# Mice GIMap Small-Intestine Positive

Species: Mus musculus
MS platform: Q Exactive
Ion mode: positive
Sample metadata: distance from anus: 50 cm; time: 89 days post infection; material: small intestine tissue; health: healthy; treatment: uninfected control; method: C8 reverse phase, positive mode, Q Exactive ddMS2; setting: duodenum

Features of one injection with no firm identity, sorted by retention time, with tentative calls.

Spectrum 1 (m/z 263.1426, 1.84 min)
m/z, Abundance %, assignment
263.141, 13, C11H23N2O3S+ (precursor)
150.058, 10, C5H12NO2S+ (C6H11NO lost)
86.096, 100, C5H12N+ (C6H11NO3S lost)
70.065, 29, C4H8N+ (C7H15NO3S lost)
69.070, 9, C5H9+ (C6H14N2O3S lost)
ID: C11H23N2O3S+; most likely C11H22N2O3S as [M+H]+. No structure assigned. Class: Carboxylic acids and derivatives. Estimated probability 0.94.
Possible structures for C11H22N2O3S [M+H]+ (probability): Leu-met, CSCCC(NC(=O)C(N)CC(C)C)C(=O)O (0.17); H-Ile-Met-OH, CCC(C)C(N)C(=O)NC(CCSC)C(=O)O (0.07); not listed (0.76)

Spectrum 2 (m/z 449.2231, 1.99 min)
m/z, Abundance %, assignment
300.119, 35, C12H18N3O6+ (C6H15NO3 lost)
243.134, 59, C11H19N2O4+
197.129, 23, C10H17N2O2+
171.076, 46, C7H11N2O3+
170.060, 24, C11H8NO+
159.092, 38, C10H11N2+
132.102, 27, C6H14NO2+
116.071, 49, C5H10NO2+
110.071, 50, C5H8N3+
102.055, 62, C4H8NO2+
86.096, 100, C5H12N+
84.081, 41, C5H10N+
84.044, 99, C4H6NO+
74.060, 42, C3H8NO+
72.081, 58, C4H10N+
70.065, 94, C4H8N+
60.045, 45, C2H6NO+
56.050, 25, C3H6N+
ID: C18H33N4O9+; most likely C18H32N4O9 as [M+H]+. No structure assigned. This scan alone may not settle the call. Estimated probability 0.78.
Possible structures for C18H32N4O9 [M+H]+ (probability): CC(C)CC(NC(=O)C(CCC(=O)O)NC(=O)C(NC(=O)C(N)CO)C(C)O)C(=O)O (in silico) (0.07); CCC(C)C(NC(=O)C(CCC(=O)O)NC(=O)C(NC(=O)C(N)CO)C(C)O)C(=O)O (in silico) (0.03); not listed (0.90)

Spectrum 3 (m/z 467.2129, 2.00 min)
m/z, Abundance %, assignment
251.150, 15, C12H19N4O2+
156.077, 31, C6H10N3O2+
152.057, 41, 
136.076, 47, C8H10NO+
129.102, 19, C6H13N2O+
120.081, 73, C8H10N+
116.071, 16, C5H10NO2+
112.051, 31, C4H6N3O+
110.071, 100, C5H8N3+
102.055, 17, C4H8NO2+
97.028, 13, C5H5O2+
86.096, 57, C5H12N+
84.081, 42, C5H10N+
84.044, 34, C4H6NO+
74.060, 12, C3H8NO+
72.081, 77, C4H10N+
70.065, 75, C4H8N+
56.050, 12, C3H6N+
ID: Ion formula probably C21H31N4O8+. This spectrum alone may not be enough to confirm it. Estimated probability 0.61.
Possible structures for C21H30N4O8 [M+H]+ (probability): CC(C)C(NC(=O)C(CC(=O)O)NC(=O)C(N)Cc1ccccc1)C(=O)NC(CO)C(=O)O (in silico) (0.08); CC(C)C(NC(=O)C(Cc1ccccc1)NC(=O)C(N)CC(=O)O)C(=O)NC(CO)C(=O)O (in silico) (0.03); not listed (0.89)

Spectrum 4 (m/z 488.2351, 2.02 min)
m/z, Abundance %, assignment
217.118, 6, C9H17N2O4+
215.139, 32, C10H19N2O3+
185.092, 4, C8H13N2O3+
157.097, 5, C7H13N2O2+
147.113, 6, C6H15N2O2+
147.076, 5, C5H11N2O3+
130.086, 6, C6H12NO2+
130.050, 5, C5H8NO3+
129.102, 24, C6H13N2O+
116.071, 5, C5H10NO2+
110.071, 8, C5H8N3+
102.055, 7, C4H8NO2+
86.096, 41, C5H12N+
84.081, 32, C5H10N+
84.044, 18, C4H6NO+
72.081, 26, C4H10N+
70.065, 100, C4H8N+
60.045, 5, C2H6NO+
ID: C20H34N5O9+; most likely C20H33N5O9 as [M+H]+. No structure assigned. Estimated probability 0.76.

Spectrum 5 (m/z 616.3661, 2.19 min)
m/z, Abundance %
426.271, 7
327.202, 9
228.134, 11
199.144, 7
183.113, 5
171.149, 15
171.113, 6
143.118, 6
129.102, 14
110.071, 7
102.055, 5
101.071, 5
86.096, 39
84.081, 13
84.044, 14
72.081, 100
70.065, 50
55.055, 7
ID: Low-mass fragments fit 171.149 C9H19N2O+, 171.113 C8H15N2O2+, 143.118 C7H15N2O+, 129.102 C6H13N2O+, 110.071 C5H8N3+, 102.055 C4H8NO2+, 86.096 C5H12N+, 84.081 C5H10N+, 84.044 C4H6NO+, 72.081 C4H10N+, 70.065 C4H8N+, 55.055 C4H7+. Often a marker: 86.096 (leucine or isoleucine immonium), 70.065 (proline immonium); isomers are possible.

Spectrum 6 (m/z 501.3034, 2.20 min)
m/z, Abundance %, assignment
260.161, 9, C11H22N3O4+
242.150, 16, C11H20N3O3+
218.114, 6, C8H16N3O4+
201.087, 5, C8H13N2O4+
200.103, 7, C8H14N3O3+
171.113, 5, C8H15N2O2+
147.077, 5, C5H11N2O3+
143.118, 6, C7H15N2O+
131.118, 6, C6H15N2O+
129.102, 9, C6H13N2O+
110.071, 9, C5H8N3+
101.071, 8, C4H9N2O+
86.096, 100, C5H12N+
84.081, 15, C5H10N+
84.044, 26, C4H6NO+
83.060, 8, C4H7N2+
72.081, 32, C4H10N+
70.065, 54, C4H8N+
ID: Ion formula probably C22H41N6O7+. Estimated probability 0.67.

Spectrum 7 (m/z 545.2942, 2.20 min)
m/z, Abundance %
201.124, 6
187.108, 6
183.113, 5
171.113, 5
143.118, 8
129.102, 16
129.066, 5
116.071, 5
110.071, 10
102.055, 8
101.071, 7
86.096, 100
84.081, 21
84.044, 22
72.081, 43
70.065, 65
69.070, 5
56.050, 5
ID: Low-mass fragments fit 171.113 C8H15N2O2+, 143.118 C7H15N2O+, 129.102 C6H13N2O+, 116.071 C5H10NO2+, 110.071 C5H8N3+, 102.055 C4H8NO2+, 101.071 C4H9N2O+, 86.096 C5H12N+, 84.081 C5H10N+, 84.044 C4H6NO+, 72.081 C4H10N+, 70.065 C4H8N+, 69.070 C5H9+. Often a marker: 86.096 (leucine or isoleucine immonium), 84.081 (lysine or pipecolate immonium), 84.044 (glutamate or glutamine fragment); isomers are possible.

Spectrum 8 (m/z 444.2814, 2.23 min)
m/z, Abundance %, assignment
270.181, 6, C13H24N3O3+ (C7H14N2O3 lost)
242.150, 13, C11H20N3O3+
230.158, 6, 
229.155, 7, C11H21N2O3+
171.113, 6, C8H15N2O2+
143.118, 14, C7H15N2O+
130.050, 6, C5H8NO3+
129.102, 8, C6H13N2O+
120.081, 8, C8H10N+
116.071, 5, C5H10NO2+
110.071, 12, C5H8N3+
86.096, 100, C5H12N+
84.081, 9, C5H10N+
84.044, 15, C4H6NO+
72.081, 53, C4H10N+
71.069, 6, 
70.065, 51, C4H8N+
69.070, 5, C5H9+
ID: Ion formula probably C20H38N5O6+. Estimated probability 0.65.
